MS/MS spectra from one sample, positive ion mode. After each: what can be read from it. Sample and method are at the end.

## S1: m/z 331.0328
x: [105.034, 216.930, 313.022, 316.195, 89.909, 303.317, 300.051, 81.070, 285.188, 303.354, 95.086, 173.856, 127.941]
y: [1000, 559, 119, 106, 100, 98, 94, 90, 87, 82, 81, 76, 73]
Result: Precursor loses H2O to 313.022. Small ions: 95.086 C7H11+, 81.070 C6H9+. Retention 10.0 min.

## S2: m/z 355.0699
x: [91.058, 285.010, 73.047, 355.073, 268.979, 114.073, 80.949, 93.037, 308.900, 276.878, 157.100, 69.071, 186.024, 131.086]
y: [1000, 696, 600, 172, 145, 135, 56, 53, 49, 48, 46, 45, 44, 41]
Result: Reads as siloxane background ion. Retention 10.2 min.

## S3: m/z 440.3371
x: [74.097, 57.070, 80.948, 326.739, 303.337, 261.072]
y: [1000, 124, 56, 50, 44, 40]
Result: Peaks explained: 74.097 C4H12N+, 57.070 C4H9+. Ion formula probably C25H46NO5+. Retention 10.5 min.
Structure candidates, most likely first: octadecyl 3,4,5-trihydroxybenzoate, CCCCCCCCCCCCCCCCCCOC(=O)c1cc(O)c(O)c(O)c1 as [M+NH4]+: 0.07 | Panclicin C, CCCCCCCC(CC1OC(=O)C1CCCCCCCC(C)C)OC(=O)CNC=O as [M+H]+: 0.05 | something else: 0.88

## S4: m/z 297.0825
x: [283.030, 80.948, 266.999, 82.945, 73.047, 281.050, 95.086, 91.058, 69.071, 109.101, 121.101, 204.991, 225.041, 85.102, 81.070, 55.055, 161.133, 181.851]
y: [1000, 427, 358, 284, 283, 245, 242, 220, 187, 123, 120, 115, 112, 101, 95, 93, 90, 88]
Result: Probably not a sample metabolite as such: iron adduct ion, FeC10H25O4S+. Retention 10.6 min.

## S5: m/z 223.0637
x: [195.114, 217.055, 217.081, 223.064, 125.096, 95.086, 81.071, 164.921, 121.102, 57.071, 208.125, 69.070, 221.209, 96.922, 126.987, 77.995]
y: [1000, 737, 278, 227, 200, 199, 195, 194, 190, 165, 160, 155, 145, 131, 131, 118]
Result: Small ions: 95.086 C7H11+, 81.071 C6H9+, 69.070 C5H9+, 57.071 C4H9+. Retention 10.6 min.

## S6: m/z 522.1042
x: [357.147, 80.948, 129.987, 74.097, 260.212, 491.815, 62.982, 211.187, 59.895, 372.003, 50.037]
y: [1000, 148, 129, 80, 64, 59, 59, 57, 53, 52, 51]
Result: Small ions: 74.097 C4H12N+. Ranked ion formulas (unconfirmed): C24H22ClN3NaO7+ (51% of fragment height). Retention 12.1 min.

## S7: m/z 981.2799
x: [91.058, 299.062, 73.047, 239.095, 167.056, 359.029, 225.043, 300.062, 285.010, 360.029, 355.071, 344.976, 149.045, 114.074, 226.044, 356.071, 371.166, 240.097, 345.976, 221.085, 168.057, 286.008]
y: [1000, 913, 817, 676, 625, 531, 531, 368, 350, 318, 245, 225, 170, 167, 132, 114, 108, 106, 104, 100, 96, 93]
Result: Reads as siloxane background ion. Retention 13.8 min.

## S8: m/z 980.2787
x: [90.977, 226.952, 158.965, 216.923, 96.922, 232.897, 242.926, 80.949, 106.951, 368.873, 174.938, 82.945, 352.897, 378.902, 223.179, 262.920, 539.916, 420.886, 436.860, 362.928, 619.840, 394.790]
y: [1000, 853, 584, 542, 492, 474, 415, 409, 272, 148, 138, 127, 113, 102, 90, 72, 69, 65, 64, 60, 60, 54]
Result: Reads as siloxane background ion. This scan alone may not settle the call. Retention 13.9 min.

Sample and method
Source given for the study: environmental samples
MS platform: Q Exactive HF
Preparation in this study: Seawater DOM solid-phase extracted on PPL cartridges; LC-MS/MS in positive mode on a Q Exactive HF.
Extract: PPL solid-phase extraction
Method: LC-MS/MS positive mode, Q Exactive HF
Setting: incubation experiment E3
Material: seawater dissolved organic matter
Dataset: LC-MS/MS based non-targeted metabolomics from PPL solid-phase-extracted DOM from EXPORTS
Tags: DOM, LC-MS/MS
